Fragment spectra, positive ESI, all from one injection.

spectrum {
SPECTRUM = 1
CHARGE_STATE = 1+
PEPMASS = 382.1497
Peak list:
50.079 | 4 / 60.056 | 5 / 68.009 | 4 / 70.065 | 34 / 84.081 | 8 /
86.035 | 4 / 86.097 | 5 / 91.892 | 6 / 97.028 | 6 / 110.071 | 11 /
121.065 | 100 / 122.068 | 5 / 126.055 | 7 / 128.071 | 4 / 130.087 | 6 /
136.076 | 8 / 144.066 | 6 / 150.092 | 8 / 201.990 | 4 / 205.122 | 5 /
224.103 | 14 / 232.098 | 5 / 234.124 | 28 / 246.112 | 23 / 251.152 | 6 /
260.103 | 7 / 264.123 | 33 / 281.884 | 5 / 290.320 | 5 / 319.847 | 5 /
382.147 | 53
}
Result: Small ions: 150.092 C9H12NO+, 144.066 C6H10NO3+, 136.076 C8H10NO+, 130.087 C6H12NO2+, 126.055 C6H8NO2+, 121.065 C8H9O+, 110.071 C5H8N3+, 97.028 C5H5O2+, 86.097 C5H12N+, 84.081 C5H10N+, 70.065 C4H8N+. Possible markers: 70.065 (proline immonium). Retention 2.0 min.

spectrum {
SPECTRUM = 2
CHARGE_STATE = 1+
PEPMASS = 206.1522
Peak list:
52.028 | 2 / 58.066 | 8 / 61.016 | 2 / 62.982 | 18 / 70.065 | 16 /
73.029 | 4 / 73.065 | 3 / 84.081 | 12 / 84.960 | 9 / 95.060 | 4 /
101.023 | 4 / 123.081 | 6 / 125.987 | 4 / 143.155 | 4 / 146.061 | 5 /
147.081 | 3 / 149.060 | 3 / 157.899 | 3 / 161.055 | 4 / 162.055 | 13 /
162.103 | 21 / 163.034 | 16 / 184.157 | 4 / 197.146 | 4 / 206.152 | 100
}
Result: Small ions: 162.103 C9H12N3+, 143.155 C8H19N2+, 123.081 C8H11O+, 84.081 C5H10N+, 73.065 C4H9O+, 73.029 C3H5O2+, 70.065 C4H8N+, 58.066 C3H8N+. Possible markers: 84.081 (lysine or pipecolate immonium), 70.065 (proline immonium). Retention 0.9 min.

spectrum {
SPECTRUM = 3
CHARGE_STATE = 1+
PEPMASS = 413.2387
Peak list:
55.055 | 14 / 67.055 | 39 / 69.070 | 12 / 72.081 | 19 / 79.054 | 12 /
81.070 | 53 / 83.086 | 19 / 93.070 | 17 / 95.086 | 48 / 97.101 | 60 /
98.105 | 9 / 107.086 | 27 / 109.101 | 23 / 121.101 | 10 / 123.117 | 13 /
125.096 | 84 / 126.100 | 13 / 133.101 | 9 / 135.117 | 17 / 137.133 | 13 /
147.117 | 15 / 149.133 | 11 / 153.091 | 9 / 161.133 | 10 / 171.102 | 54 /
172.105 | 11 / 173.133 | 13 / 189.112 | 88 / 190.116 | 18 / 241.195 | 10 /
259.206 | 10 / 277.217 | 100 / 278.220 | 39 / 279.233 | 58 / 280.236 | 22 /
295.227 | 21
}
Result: Small ions: 173.133 C13H17+, 171.102 C9H15O3+, 161.133 C12H17+, 153.091 C9H13O2+, 149.133 C11H17+, 147.117 C11H15+, 137.133 C10H17+, 135.117 C10H15+, 133.101 C10H13+, 125.096 C8H13O+, 123.117 C9H15+, 121.101 C9H13+, 109.101 C8H13+, 107.086 C8H11+, 97.101 C7H13+, 95.086 C7H11+, 93.070 C7H9+, 83.086 C6H11+, 81.070 C6H9+, 79.054 C6H7+, 72.081 C4H10N+, 69.070 C5H9+, 67.055 C5H7+, 55.055 C4H7+. Retention 3.2 min.

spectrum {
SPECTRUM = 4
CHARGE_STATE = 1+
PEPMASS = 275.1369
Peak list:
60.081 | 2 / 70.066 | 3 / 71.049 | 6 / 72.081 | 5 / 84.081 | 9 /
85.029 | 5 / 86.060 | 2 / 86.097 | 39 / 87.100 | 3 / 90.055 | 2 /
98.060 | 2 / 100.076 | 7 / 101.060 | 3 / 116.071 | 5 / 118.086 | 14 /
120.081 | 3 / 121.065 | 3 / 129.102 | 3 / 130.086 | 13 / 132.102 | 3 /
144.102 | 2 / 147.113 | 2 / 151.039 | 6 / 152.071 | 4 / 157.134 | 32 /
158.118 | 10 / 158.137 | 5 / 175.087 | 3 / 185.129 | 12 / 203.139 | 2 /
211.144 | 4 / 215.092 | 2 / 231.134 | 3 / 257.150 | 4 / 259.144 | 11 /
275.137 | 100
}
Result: [M+NH4]+ of C8H20NO6P, probably Glycero-3-phosphocholine, C[N+](C)(C)CCOP(=O)([O-])OCC(O)CO. Another ion of the same compound would help confirm this. Retention 0.6 min.
Peak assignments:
  275.137 = C8H24N2O6P+ precursor
  151.039 = C8H7O3+ (H17N2O3P lost)
  147.113 = C6H15N2O2+ (C2H9O4P lost)
  144.102 = C7H14NO2+ (CH10NO4P lost)
  132.102 = C6H14NO2+ (C2H10NO4P lost)
  130.086 = C6H12NO2+ (C2H12NO4P lost)
  129.102 = C6H13N2O+ (C2H11O5P lost)
  121.065 = C8H9O+ (H15N2O5P lost)
  120.081 = C8H10N+ (H14NO6P lost)
  118.086 = C5H12NO2+ (C3H12NO4P lost)
  116.071 = C5H10NO2+ (C3H14NO4P lost)
  101.060 = C5H9O2+ (C3H15N2O4P lost)
  100.076 = C5H10NO+ (C3H14NO5P lost)
  98.060 = C5H8NO+ (C3H16NO5P lost)
  90.055 = C3H8NO2+ (C5H16NO4P lost)
  86.097 = C5H12N+ (C3H12NO6P lost)
  86.060 = C4H8NO+ (C4H16NO5P lost)
  85.029 = C4H5O2+ (C4H19N2O4P lost)
  84.081 = C5H10N+ (C3H14NO6P lost)
  72.081 = C4H10N+
  71.049 = C4H7O+
  70.066 = C4H8N+
  60.081 = C3H10N+ protonated trimethylamine

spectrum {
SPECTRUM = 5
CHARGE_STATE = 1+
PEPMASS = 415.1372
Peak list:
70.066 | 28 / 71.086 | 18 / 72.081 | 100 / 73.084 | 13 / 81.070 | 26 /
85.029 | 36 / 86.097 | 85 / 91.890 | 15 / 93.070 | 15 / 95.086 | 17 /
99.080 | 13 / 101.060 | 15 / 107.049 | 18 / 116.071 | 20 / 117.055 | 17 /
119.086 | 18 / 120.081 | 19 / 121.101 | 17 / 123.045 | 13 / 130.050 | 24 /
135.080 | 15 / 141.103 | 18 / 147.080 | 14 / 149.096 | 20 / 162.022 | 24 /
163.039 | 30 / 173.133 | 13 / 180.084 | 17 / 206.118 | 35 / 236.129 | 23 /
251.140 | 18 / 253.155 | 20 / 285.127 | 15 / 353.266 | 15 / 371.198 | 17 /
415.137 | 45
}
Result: Small ions: 173.133 C13H17+, 149.096 C10H13O+, 141.103 C7H13N2O+, 135.080 C9H11O+, 130.050 C5H8NO3+, 121.101 C9H13+, 120.081 C8H10N+, 119.086 C9H11+, 117.055 C5H9O3+, 116.071 C5H10NO2+, 107.049 C7H7O+, 101.060 C5H9O2+, 99.080 C6H11O+, 95.086 C7H11+, 93.070 C7H9+, 86.097 C5H12N+, 85.029 C4H5O2+, 81.070 C6H9+, 72.081 C4H10N+, 71.086 C5H11+, 70.066 C4H8N+. Possible markers: 120.081 (phenylalanine immonium), 86.097 (leucine or isoleucine immonium), 70.066 (proline immonium). Retention 2.8 min.

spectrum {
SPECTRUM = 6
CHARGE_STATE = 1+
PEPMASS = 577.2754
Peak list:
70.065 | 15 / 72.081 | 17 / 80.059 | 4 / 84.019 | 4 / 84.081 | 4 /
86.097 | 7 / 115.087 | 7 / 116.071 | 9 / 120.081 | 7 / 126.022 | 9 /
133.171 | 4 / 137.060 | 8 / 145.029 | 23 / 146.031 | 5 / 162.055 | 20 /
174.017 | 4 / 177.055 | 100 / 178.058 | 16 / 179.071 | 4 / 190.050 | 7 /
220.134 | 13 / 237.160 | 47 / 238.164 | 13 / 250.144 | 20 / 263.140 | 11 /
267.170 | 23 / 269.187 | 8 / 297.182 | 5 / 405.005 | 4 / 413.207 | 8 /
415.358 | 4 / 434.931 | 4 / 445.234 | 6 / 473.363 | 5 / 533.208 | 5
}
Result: Small ions: 137.060 C8H9O2+, 120.081 C8H10N+, 116.071 C5H10NO2+, 115.087 C5H11N2O+, 86.097 C5H12N+, 72.081 C4H10N+, 70.065 C4H8N+. Possible markers: 70.065 (proline immonium). Candidate ion formulas, none certain: C29H41N2O10+ 0.15. Retention 2.7 min.

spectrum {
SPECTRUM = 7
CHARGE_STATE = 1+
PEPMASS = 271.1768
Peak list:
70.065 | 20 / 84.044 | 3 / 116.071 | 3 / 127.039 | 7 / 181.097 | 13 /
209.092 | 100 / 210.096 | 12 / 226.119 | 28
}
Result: Tentative composition C12H23N4O3+. Another ion of the same compound would help confirm this. Much of the strong signal is not assigned to this ion. Retention 0.4 min.

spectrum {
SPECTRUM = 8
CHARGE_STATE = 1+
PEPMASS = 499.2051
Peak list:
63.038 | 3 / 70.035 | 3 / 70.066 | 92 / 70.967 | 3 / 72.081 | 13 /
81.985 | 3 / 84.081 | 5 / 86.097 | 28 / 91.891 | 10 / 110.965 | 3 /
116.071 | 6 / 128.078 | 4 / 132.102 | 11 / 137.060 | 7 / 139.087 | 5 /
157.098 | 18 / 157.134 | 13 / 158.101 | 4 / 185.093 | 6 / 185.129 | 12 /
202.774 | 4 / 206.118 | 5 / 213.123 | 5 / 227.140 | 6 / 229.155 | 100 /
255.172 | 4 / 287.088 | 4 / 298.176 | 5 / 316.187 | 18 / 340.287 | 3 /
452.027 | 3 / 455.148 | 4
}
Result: Small ions: 157.134 C8H17N2O+, 157.098 C7H13N2O2+, 132.102 C6H14NO2+, 116.071 C5H10NO2+, 86.097 C5H12N+, 72.081 C4H10N+, 70.066 C4H8N+. Possible markers: 86.097 (leucine or isoleucine immonium), 70.066 (proline immonium). Candidate ion formulas, none certain: C30H31N2O3S+ 0.20. Retention 2.5 min.

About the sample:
Species: Mus musculus
Acquired on: Q Exactive
Sample: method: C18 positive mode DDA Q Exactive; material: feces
Project: Maternal Infant Mouse Antibiotics
Accession: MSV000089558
